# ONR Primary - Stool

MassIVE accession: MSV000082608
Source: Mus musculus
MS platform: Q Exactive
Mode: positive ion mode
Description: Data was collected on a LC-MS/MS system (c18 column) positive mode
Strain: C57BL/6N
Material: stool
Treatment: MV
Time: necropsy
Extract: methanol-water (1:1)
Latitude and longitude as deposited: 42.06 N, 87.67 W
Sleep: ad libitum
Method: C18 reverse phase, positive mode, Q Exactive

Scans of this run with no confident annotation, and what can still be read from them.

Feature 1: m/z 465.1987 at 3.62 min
70.065 5 C4H8N+
81.070 9 C6H9+
84.081 4 C5H10N+
86.096 5 C5H12N+
93.070 5 C7H9+
104.070 15 C4H10NO2+
107.085 5 C8H11+
109.065 3 C7H9O+
110.071 19
119.085 5 C9H11+
120.081 5 C8H10N+
121.101 5 C9H13+
126.022 15
128.018 34
131.085 3 C10H11+
133.101 4 C10H13+
145.101 5 C11H13+
156.077 11
159.117 4 C12H15+
171.117 4 C13H15+
199.148 6 C15H19+
209.133 13 C16H17+
210.060 5
210.135 5
227.143 12 C16H19O+
227.181 5
233.165 4 C14H21N2O+
241.196 5 C18H25+
288.205 3
319.244 5
320.244 4
321.249 6
337.252 17
338.255 12
339.260 16
465.198 100 precursor
Interpretation: Likely formula C24H30N2O6 ([M+Na]+, ion C24H30N2NaO6+). Likely class: Cinnamic acids and derivatives. This ion alone may not settle the call.

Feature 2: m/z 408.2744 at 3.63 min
62.896 1
70.065 2 C4H8N+
81.070 2 C6H9+
84.081 8 C5H10N+
86.096 2 C5H12N+
110.071 2
130.086 1 C6H12NO2+
161.096 1 C11H13O+
170.060 3 C11H8NO+
237.916 1
253.111 1
278.212 3 C17H28NO2+ (C6H10O3 lost)
408.275 100 precursor
Interpretation: Best ion formula, uncertain: C23H38NO5+.
Candidates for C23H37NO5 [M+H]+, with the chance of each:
CCCCCC(O)CC(CCc1ccc(O)c(OC2CCNCC2)c1)OC(C)=O: 0.10
CCC1(OC(=O)C2CCCCN2C(=O)OC2(C3CCCC3)CCCC2)CCCO1: 0.03
something else: 0.87

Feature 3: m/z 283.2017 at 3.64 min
67.055 7 C5H7+
72.081 5 C4H10N+
79.055 9 C6H7+
81.070 8 C6H9+
82.065 71 C5H8N+
84.081 100 C5H10N+ (C10H17NO3 lost)
86.097 7 C5H12N+ (C10H15NO3 lost)
91.055 5 C7H7+ (C8H20N2O3 lost)
95.086 15 C7H11+ (C8H16N2O3 lost)
105.070 5 C8H9+ (C7H18N2O3 lost)
106.065 6 C7H8N+ (C8H19NO3 lost)
107.050 15 C7H7O+ (C8H20N2O2 lost)
107.086 5 C8H11+ (C7H16N2O3 lost)
108.081 15 C7H10N+ (C8H17NO3 lost)
109.102 4 C8H13+ (C7H14N2O3 lost)
111.081 6 C7H11O+ (C8H16N2O2 lost)
123.081 21 C8H11O+ (C7H16N2O2 lost)
124.076 13 C7H10NO+ (C8H17NO2 lost)
130.087 24 C6H12NO2+ (C9H15NO lost)
133.065 6 C9H9O+ (C6H18N2O2 lost)
141.128 14 C9H17O+ (C6H10N2O2 lost)
149.060 16 C9H9O2+ (C6H18N2O lost)
151.076 33 C9H11O2+ (C6H16N2O lost)
154.123 8 C9H16NO+ (C6H11NO2 lost)
156.138 4 C9H18NO+ (C6H9NO2 lost)
169.086 39 C9H13O3+ (C6H14N2 lost)
173.096 7 C12H13O+ (C3H14N2O2 lost)
209.134 5
219.187 18
223.150 4
237.161 20
237.196 48 C14H25N2O+ (CH2O2 lost)
247.171 5
265.087 6
265.180 7
283.203 47 precursor
Interpretation: Ion formula C15H27N2O3+; adduct and structure open. This scan alone may not settle the call.

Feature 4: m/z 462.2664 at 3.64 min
81.070 10 C6H9+
93.070 7 C7H9+
95.086 10 C7H11+
105.070 7 C8H9+
107.086 12 C8H11+
109.101 6 C8H13+
119.086 10 C9H11+
126.022 100 C2H8NO3S+
131.085 9 C10H11+
133.032 7 C5H9O2S+
133.101 9 C10H13+
145.101 9 C11H13+
147.117 8 C11H15+
150.058 15 C5H12NO2S+
157.101 11 C12H13+
159.117 18 C12H15+
161.133 6 C12H17+
171.117 8 C13H15+
183.116 6 C14H15+
185.133 12 C14H17+
197.132 6 C15H17+
199.148 20 C15H19+
208.064 24 C7H14NO4S+
209.133 35 C16H17+
211.148 11 C16H19+
213.164 17 C16H21+
225.164 10 C17H21+
227.143 36 C16H19O+
227.179 14 C17H23+
241.195 10 C18H25+
295.242 7 C22H31+ (C4H9NO4S lost)
319.242 45 C24H31+ (C2H9NO4S lost)
320.244 6
337.252 75 C24H33O+ (C2H7NO3S lost)
338.254 6
462.267 63 precursor
Interpretation: Best ion formula, uncertain: C26H40NO4S+.

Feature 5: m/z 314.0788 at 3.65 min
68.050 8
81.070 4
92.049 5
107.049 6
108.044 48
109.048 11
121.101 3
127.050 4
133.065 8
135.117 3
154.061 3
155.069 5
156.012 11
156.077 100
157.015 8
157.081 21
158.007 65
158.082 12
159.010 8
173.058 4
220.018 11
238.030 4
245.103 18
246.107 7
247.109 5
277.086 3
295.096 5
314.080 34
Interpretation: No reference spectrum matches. No confident formula. Small ions: 156.077 C6H10N3O2+, 108.044 C6H6NO+, 107.049 C7H7O+, 68.050 C4H6N+.

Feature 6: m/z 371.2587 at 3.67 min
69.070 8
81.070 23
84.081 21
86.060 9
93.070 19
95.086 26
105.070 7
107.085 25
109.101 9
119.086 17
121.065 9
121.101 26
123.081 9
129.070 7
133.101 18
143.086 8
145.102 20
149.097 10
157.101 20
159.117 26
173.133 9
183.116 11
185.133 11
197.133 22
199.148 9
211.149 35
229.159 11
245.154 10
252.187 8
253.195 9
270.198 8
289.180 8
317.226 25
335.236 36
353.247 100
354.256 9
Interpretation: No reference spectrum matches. No confident formula. Neutral losses: H2O to 353.247, 3 H2O to 317.226. Small ions: 173.133 C13H17+, 159.117 C12H15+, 157.101 C12H13+, 149.097 C10H13O+, 145.102 C11H13+, 143.086 C11H11+, 133.101 C10H13+, 129.070 C10H9+, 123.081 C8H11O+, 121.101 C9H13+, 121.065 C8H9O+, 119.086 C9H11+, 109.101 C8H13+, 107.085 C8H11+, 105.070 C8H9+, 95.086 C7H11+, 93.070 C7H9+, 86.060 C4H8NO+, 84.081 C5H10N+, 81.070 C6H9+, 69.070 C5H9+. Commonly read as 84.081 (lysine or pipecolate immonium), though other structures fit.

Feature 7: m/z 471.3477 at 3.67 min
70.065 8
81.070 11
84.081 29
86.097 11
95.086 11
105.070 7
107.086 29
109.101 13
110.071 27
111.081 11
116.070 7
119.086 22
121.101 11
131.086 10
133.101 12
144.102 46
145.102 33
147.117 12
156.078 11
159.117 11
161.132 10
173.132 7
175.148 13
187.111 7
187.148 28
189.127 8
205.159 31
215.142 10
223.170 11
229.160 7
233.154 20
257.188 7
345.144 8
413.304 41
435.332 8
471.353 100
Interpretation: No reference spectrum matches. No confident formula. Small ions: 173.132 C13H17+, 161.132 C12H17+, 159.117 C12H15+, 147.117 C11H15+, 145.102 C11H13+, 133.101 C10H13+, 131.086 C10H11+, 121.101 C9H13+, 119.086 C9H11+, 116.070 C5H10NO2+, 111.081 C7H11O+, 110.071 C5H8N3+, 109.101 C8H13+, 107.086 C8H11+, 105.070 C8H9+, 95.086 C7H11+, 86.097 C5H12N+, 84.081 C5H10N+, 81.070 C6H9+, 70.065 C4H8N+. Commonly read as 110.071 (histidine immonium), 86.097 (leucine or isoleucine immonium), 84.081 (lysine or pipecolate immonium), though other structures fit.

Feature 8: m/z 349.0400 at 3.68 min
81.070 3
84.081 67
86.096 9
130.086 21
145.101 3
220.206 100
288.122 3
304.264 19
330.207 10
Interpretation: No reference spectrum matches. No confident formula. Small ions: 130.086 C6H12NO2+, 86.096 C5H12N+, 84.081 C5H10N+. Commonly read as 84.081 (lysine or pipecolate immonium), though other structures fit.

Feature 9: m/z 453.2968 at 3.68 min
81.070 6 C6H9+
82.065 5 C5H8N+
84.081 100 C5H10N+
95.086 4
105.070 5 C8H9+
107.086 6 C8H11+
109.101 3
110.072 3
119.085 4
121.101 5 C9H13+
130.086 7 C6H12NO2+
135.081 3
135.117 4
149.132 4
157.101 4 C12H13+
173.132 5 C13H17+
204.139 4
288.196 5 C18H26NO2+ (C6H15NO4 lost)
389.279 5 C23H37N2O3+ (CH2O2 + H2O lost)
435.286 35 C24H39N2O5+ (H2O lost)
453.300 11 precursor
Interpretation: Best ion formula, uncertain: C24H41N2O6+. This ion alone may not settle the call.

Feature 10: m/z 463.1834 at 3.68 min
81.070 2 C6H9+
84.081 1 C5H10N+
93.070 1 C7H9+
95.085 2 C7H11+
105.070 1 C8H9+
107.086 1 C8H11+
109.101 1 C8H13+
119.085 2 C9H11+
121.101 1 C9H13+
126.022 13
131.085 1 C10H11+
133.101 1 C10H13+
135.117 1 C10H15+
145.101 2 C11H13+
147.117 2 C11H15+
150.058 2
157.101 2 C12H13+
159.117 4 C12H15+
161.132 2 C12H17+
185.132 3 C14H17+
199.037 4 C10H8NaO3+
199.148 2 C15H19+
208.064 3 C13H8N2O+•
209.132 4 C16H17+
211.148 2 C16H19+
213.164 2 C16H21+
227.143 3 C16H19O+
227.179 2 C17H23+
241.195 1 C18H25+
269.190 1 C19H25O+ (C5H3N2NaO5 lost)
287.136 1 C14H20N2NaO3+ (C10H8O3 lost)
319.242 5
320.244 2
337.253 6
338.255 4
463.184 100 precursor
Interpretation: [M+Na]+ of C24H28N2O6, probably Diferuloyl putrescine, COc1cc(C=CC(=O)NCCCCNC(=O)C=Cc2ccc(O)c(OC)c2)ccc1O. Likely class: Cinnamic acids and derivatives. This ion alone may not settle the call.

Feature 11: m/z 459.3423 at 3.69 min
52.932 4
69.070 5 C5H9+
70.065 8 C4H8N+
72.081 7 C4H10N+
81.070 9 C6H9+
83.049 5 C5H7O+
83.086 5 C6H11+
84.081 100 C5H10N+
85.065 4 C5H9O+
86.096 6 C5H12N+
93.070 10 C7H9+
95.086 9 C7H11+
99.080 7 C6H11O+
109.101 7 C8H13+
112.112 9 C7H14N+
121.101 7 C9H13+
123.080 5 C8H11O+
128.071 18 C6H10NO2+
130.050 5 C5H8NO3+
130.087 53 C6H12NO2+
133.101 6 C10H13+
135.060 4
145.997 5
147.114 10 C6H15N2O2+
150.871 5
151.112 18 C10H15O+
159.117 5 C12H15+
173.130 33
198.150 6
255.207 50 C14H27N2O2+
277.216 6
295.227 55 C18H31O3+ (C6H16N2O3 lost)
327.227 97 C17H31N2O4+ (C7H16O2 lost)
335.805 5
339.217 5
459.343 54 precursor
Interpretation: Likely formula C24H46N2O6 ([M+H]+, ion C24H47N2O6+). Likely class: Carboxylic acids and derivatives.

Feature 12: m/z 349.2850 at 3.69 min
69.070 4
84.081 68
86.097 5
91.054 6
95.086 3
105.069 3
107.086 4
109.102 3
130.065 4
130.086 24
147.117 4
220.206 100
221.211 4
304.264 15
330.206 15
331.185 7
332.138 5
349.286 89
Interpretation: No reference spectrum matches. Candidate ion formulas, none certain: C21H37N2O2+, score 0.42. Neutral losses: CH3NO to 304.264. Small ions: 130.086 C6H12NO2+, 91.054 C7H7+, 84.081 C5H10N+. Commonly read as 84.081 (lysine or pipecolate immonium), though other structures fit.

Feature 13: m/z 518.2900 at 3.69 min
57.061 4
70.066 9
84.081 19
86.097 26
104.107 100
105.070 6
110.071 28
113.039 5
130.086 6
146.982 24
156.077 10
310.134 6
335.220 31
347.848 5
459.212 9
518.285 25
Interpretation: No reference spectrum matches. No confident formula. Small ions: 130.086 C6H12NO2+, 110.071 C5H8N3+, 105.070 C8H9+, 104.107 C5H14NO+, 86.097 C5H12N+, 84.081 C5H10N+, 70.066 C4H8N+. Commonly read as 110.071 (histidine immonium), 104.107 (choline), 86.097 (leucine or isoleucine immonium), though other structures fit.

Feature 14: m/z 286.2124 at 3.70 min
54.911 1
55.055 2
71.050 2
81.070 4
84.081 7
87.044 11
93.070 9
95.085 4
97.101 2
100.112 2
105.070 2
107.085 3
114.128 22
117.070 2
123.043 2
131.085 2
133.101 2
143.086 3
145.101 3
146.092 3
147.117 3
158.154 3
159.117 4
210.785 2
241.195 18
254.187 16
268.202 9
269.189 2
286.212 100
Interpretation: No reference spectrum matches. No confident formula. Neutral losses: H2O to 268.202, CH4O to 254.187. Small ions: 146.092 C5H12N3O2+, 133.101 C10H13+, 114.128 C7H16N+, 107.085 C8H11+, 105.070 C8H9+, 100.112 C6H14N+, 97.101 C7H13+, 95.085 C7H11+, 93.070 C7H9+, 87.044 C4H7O2+, 84.081 C5H10N+, 81.070 C6H9+, 71.050 C4H7O+, 55.055 C4H7+. Commonly read as 84.081 (lysine or pipecolate immonium), though other structures fit.

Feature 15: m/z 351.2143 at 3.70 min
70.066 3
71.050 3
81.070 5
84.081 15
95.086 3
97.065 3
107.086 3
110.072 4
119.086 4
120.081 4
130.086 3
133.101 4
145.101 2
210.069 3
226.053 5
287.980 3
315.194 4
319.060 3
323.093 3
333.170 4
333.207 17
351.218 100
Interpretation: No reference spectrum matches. No confident formula. Neutral losses: 2 H2O to 315.194. Small ions: 145.101 C11H13+, 133.101 C10H13+, 130.086 C6H12NO2+, 120.081 C8H10N+, 119.086 C9H11+, 107.086 C8H11+, 97.065 C6H9O+, 95.086 C7H11+, 84.081 C5H10N+, 81.070 C6H9+, 71.050 C4H7O+, 70.066 C4H8N+. Commonly read as 120.081 (phenylalanine immonium), 84.081 (lysine or pipecolate immonium), 70.066 (proline immonium), though other structures fit.
